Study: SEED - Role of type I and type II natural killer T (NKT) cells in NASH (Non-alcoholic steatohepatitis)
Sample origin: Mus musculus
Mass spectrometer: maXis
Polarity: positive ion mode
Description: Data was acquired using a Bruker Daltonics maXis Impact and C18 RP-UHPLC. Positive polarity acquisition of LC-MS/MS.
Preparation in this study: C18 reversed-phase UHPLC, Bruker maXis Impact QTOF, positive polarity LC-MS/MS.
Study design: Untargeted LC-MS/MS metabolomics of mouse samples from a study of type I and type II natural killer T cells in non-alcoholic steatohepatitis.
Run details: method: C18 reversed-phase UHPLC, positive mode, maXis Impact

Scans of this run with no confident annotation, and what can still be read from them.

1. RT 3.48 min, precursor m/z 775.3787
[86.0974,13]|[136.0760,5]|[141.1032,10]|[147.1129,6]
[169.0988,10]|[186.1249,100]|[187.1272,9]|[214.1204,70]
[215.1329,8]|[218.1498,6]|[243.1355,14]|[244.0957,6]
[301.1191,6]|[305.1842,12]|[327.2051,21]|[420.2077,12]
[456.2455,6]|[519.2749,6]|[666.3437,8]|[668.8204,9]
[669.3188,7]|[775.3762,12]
Low-mass fragments fit 147.1129 C6H15N2O2+, 86.0974 C5H12N+.

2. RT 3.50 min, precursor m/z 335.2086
[86.0973,26] "C5H12N+"|[117.0696,33] "C9H9+"|[120.0816,35] "C8H10N+"|[133.1019,15] "C10H13+"
[143.0867,45] "C11H11+"|[145.1011,14] "C11H13+"|[159.0939,20] "C10H11N2+"|[160.1145,70]
[166.0868,24] "C9H12NO2+"|[185.1100,14] "C12H13N2+"|[187.0755,16]|[187.1244,22] "C12H15N2+"
[189.0928,40] "C12H13O2+"|[191.1414,30] "C8H19N2O3+"|[202.1356,25] "C12H16N3+"|[206.1173,20] "C10H14N4O+•"
[220.1453,29] "C12H18N3O+"|[231.1140,18] "C13H15N2O2+"|[248.1407,20] "C13H18N3O2+ loss of C4H9NO"|[265.1676,14] "C13H21N4O2+ loss of C4H6O"
[291.1465,16] "C14H19N4O3+ loss of C3H8"|[335.2093,100] "C17H27N4O3+ (precursor)"
Likely formula C17H26N4O3 ([M+H]+, ion C17H27N4O3+).

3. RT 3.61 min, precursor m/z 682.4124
[72.0816,7] "C4H10N+"|[157.0986,11] "C7H13N2O2+"|[169.1349,10] "C9H17N2O+"|[185.0929,29] "C8H13N2O3+"
[187.1089,30] "C8H15N2O3+"|[197.1302,18] "C10H17N2O2+"|[266.1509,12] "C13H20N3O3+"|[284.1614,98] "C13H22N3O4+"
[285.1654,16]|[286.1740,8] "C8H24N5O6+"|[310.2149,16] "C16H28N3O3+"|[369.2514,23]
[379.2349,6]|[383.2309,5]|[397.2458,100]|[398.2479,26]
[468.3192,20]|[469.3203,6]|[478.3055,8]|[496.3132,72]
[497.3165,20]|[682.4144,9] "C32H56N7O9+ (precursor)"
Tentative composition C32H56N7O9+. A better scan would help confirm this.

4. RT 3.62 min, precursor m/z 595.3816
[70.0663,10] "C4H8N+"|[86.0973,15] "C5H12N+"|[120.0817,11] "C8H10N+"|[136.0763,10] "C8H10NO+"
[169.1348,50] "C9H17N2O+"|[173.1305,6] "C8H17N2O2+"|[185.1661,5] "C10H21N2O+"|[187.1092,26] "C8H15N2O3+"
[197.1302,82] "C10H17N2O2+"|[198.1343,8]|[201.1241,19] "C9H17N2O3+"|[215.1385,8]
[217.1363,5] "C13H17N2O+"|[229.1213,8]|[279.1335,10]|[284.1613,6]
[310.2137,100] "C16H28N3O3+"|[311.2156,18]|[381.2855,15]|[409.2819,34]
[410.2862,10]|[595.3830,7] "C29H51N6O7+ (precursor)"
Likely formula C29H50N6O7 ([M+H]+, ion C29H51N6O7+). Class: Polypeptides.
Ranked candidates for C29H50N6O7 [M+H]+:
  5% CC(C)CC(NC(=O)C(NC(=O)C1CCCN1)C(C)C)C(=O)NC(C(=O)N1CCCC1C(=O)NC(C)C(=O)O)C(C)C (in silico)
  5% CCC(C)C(NC(=O)C(NC(=O)C1CCCN1)C(C)C)C(=O)NC(C(=O)NC(C)C(=O)N1CCCC1C(=O)O)C(C)C (in silico)
  90% not listed

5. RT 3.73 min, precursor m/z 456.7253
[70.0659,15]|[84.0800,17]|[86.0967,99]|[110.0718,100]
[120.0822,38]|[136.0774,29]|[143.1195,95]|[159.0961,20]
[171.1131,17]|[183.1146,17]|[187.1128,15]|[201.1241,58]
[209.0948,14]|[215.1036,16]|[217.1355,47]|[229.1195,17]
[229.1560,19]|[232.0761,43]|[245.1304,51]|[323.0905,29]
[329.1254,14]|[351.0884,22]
Low-mass fragments fit 143.1195 C7H15N2O+, 136.0774 C8H10NO+, 120.0822 C8H10N+, 86.0967 C5H12N+, 70.0659 C4H8N+. Possible markers: 136.0774 (tyrosine immonium), 120.0822 (phenylalanine immonium), 86.0967 (leucine or isoleucine immonium).

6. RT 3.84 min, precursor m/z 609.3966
[86.0971,21] "C5H12N+"|[120.0814,13] "C8H10N+"|[136.0759,21] "C8H10NO+"|[143.1175,9]
[159.0929,12] "C10H11N2+"|[169.1341,39] "C9H17N2O+"|[187.1076,35]|[187.1460,25] "C9H19N2O2+"
[197.1298,76] "C10H17N2O2+"|[198.1338,7]|[213.1591,9]|[215.1394,34]
[229.1564,76] "C11H21N2O3+"|[230.0792,8] "C8H12N3O5+"|[230.1560,8] "C15H20NO+"|[300.1909,9] "C9H26N5O6+"
[310.2150,100] "C16H28N3O3+"|[311.2176,17]|[392.2204,10] "C20H30N3O5+"|[395.3055,13]
[423.2975,28]|[609.3946,10] "C30H53N6O7+ (precursor)"
Tentatively CCC(C)C(N)C(=O)NC(CC(C)C)C(=O)N1CCCC1C(=O)NC(C(=O)N1CCCC1C(=O)NC(C)C(=O)O)C(C)C or a related isomer (C30H52N6O7, [M+H]+).

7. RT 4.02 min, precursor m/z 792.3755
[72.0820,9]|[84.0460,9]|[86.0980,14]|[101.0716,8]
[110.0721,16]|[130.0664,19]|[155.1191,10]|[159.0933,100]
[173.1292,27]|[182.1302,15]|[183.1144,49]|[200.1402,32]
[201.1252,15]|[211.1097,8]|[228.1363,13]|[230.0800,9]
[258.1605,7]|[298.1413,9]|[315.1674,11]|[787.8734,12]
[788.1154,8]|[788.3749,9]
Low-mass fragments fit 130.0664 C9H8N+, 101.0716 C4H9N2O+, 86.0980 C5H12N+, 84.0460 C4H6NO+, 72.0820 C4H10N+. Possible markers: 130.0664 (indole methylene).

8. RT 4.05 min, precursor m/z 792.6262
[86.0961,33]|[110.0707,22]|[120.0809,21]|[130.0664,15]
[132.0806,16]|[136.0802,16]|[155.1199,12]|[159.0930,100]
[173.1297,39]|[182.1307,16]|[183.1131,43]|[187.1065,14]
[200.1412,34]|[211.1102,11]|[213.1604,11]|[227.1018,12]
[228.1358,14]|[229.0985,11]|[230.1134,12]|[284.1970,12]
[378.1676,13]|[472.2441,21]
Low-mass fragments fit 155.1199 C8H15N2O+, 130.0664 C9H8N+, 86.0961 C5H12N+. Possible markers: 130.0664 (indole methylene), 86.0961 (leucine or isoleucine immonium).

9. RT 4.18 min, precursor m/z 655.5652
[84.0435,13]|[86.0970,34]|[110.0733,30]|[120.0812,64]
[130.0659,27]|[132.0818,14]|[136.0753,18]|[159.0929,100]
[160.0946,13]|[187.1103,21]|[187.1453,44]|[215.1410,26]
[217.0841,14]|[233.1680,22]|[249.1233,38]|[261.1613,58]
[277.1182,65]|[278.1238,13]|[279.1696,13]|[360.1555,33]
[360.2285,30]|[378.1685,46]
Low-mass fragments fit 132.0818 C9H10N+, 130.0659 C9H8N+, 120.0812 C8H10N+, 86.0970 C5H12N+. Possible markers: 130.0659 (indole methylene), 120.0812 (phenylalanine immonium), 86.0970 (leucine or isoleucine immonium).

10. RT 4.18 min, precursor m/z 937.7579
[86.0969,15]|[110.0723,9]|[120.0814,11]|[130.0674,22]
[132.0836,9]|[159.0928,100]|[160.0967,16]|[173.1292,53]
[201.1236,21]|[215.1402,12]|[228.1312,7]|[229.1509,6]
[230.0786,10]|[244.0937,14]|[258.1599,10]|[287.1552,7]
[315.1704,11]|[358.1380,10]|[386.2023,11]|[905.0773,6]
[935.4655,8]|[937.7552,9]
Low-mass fragments fit 120.0814 C8H10N+, 86.0969 C5H12N+. Possible markers: 86.0969 (leucine or isoleucine immonium).

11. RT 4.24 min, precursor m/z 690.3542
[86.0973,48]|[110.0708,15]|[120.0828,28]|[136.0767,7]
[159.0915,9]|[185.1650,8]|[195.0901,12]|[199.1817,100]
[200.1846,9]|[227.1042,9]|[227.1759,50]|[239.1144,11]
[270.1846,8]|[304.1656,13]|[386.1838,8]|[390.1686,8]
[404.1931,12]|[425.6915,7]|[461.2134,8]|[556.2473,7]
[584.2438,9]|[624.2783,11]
Low-mass fragments fit 120.0828 C8H10N+, 86.0973 C5H12N+. Possible markers: 120.0828 (phenylalanine immonium), 86.0973 (leucine or isoleucine immonium).

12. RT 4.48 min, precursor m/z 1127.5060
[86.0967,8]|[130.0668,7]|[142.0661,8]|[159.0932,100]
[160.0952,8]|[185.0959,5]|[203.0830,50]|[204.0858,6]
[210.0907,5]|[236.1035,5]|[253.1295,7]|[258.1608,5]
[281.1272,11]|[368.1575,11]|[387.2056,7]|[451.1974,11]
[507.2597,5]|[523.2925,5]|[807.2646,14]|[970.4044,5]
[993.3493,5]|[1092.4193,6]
Low-mass fragments fit 142.0661 C10H8N+, 130.0668 C9H8N+, 86.0967 C5H12N+.

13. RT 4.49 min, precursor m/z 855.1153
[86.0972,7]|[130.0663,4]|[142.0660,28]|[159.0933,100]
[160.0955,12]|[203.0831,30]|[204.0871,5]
Low-mass fragments fit 142.0660 C10H8N+, 86.0972 C5H12N+.

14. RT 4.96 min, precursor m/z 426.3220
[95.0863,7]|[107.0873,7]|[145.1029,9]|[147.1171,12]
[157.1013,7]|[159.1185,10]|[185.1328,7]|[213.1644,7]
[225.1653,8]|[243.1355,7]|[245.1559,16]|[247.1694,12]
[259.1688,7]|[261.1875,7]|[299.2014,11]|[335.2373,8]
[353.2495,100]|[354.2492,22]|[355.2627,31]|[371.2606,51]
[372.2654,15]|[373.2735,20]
Low-mass fragments fit 159.1185 C12H15+, 145.1029 C11H13+, 107.0873 C8H11+, 95.0863 C7H11+.

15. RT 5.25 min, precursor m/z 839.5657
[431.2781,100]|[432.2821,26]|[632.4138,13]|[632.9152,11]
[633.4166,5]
Ion formula C48H80NaO10+; adduct and structure open. A better scan would help confirm this.

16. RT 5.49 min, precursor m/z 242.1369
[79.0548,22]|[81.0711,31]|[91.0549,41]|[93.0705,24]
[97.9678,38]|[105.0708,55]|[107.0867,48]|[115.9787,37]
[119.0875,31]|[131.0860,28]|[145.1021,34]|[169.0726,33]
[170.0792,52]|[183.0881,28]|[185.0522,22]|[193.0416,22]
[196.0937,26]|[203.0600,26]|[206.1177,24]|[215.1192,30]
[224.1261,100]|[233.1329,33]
Ranked ion formulas (unconfirmed): C10H21NNaO4+ (63% of fragment height). Precursor loses H2O to 224.1261, 2 H2O to 206.1177.

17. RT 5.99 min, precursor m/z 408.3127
[95.0867,14] "C7H11+"|[109.1018,13] "C8H13+"|[145.1015,52] "C11H13+"|[147.1171,58] "C11H15+"
[148.1209,16]|[159.1187,16] "C12H15+"|[161.1332,15] "C12H17+"|[199.1486,18] "C15H19+"
[213.1634,19]|[229.1606,20]|[301.2189,16]|[307.2431,15] "C23H31+"
[309.2578,36] "C23H33+ loss of CH9NO4"|[310.2578,13]|[325.2540,100] "C23H33O+ loss of CH9NO3"|[326.2531,30]
[335.2413,14]|[337.2524,18] "C24H33O+ loss of H9NO3"|[353.2477,23]|[355.2627,21]
[371.2600,60]|[373.2732,18]
Likely 12-Ketolithocholic acid, CC(CCC(=O)O)C1CCC2C3CCC4CC(O)CCC4(C)C3CC(=O)C12C or a close isomer (C24H38O4, [M+NH4]+). Class: Steroids and steroid derivatives.
Ranked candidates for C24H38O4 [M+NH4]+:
  39% 12-Ketolithocholic acid, CC(CCC(=O)O)C1CCC2C3CCC4CC(O)CCC4(C)C3CC(=O)C12C
  8% 7alpha-hydroxy-3-oxo-5beta-cholan-24-oate, CC(CCC(=O)O)C1CCC2C3C(O)CC4CC(=O)CCC4(C)C3CCC12C
  5% 7beta-Hydroxy-12-oxo-5beta-cholan-24-oic Acid, CC(CCC(=O)O)C1CCC2C3C(O)CC4CCCCC4(C)C3CC(=O)C12C
  3% CC(CCC(=O)O)C1CCC2C3CC(=O)C4CC(O)CCC4(C)C3CCC12C
  45% not listed

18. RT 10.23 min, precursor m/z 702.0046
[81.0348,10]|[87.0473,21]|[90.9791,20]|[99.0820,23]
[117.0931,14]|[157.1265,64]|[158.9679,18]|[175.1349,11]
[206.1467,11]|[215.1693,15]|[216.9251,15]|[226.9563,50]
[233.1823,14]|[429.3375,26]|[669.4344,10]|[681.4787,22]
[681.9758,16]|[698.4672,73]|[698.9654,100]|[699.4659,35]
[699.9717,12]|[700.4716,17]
Low-mass fragments fit 117.0931 C6H13O2+, 99.0820 C6H11O+, 81.0348 C5H5O+.

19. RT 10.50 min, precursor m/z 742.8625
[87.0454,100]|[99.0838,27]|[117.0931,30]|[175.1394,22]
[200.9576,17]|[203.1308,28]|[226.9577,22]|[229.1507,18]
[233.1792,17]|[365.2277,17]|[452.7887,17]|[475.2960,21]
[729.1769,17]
Low-mass fragments fit 117.0931 C6H13O2+, 87.0454 C4H7O2+.
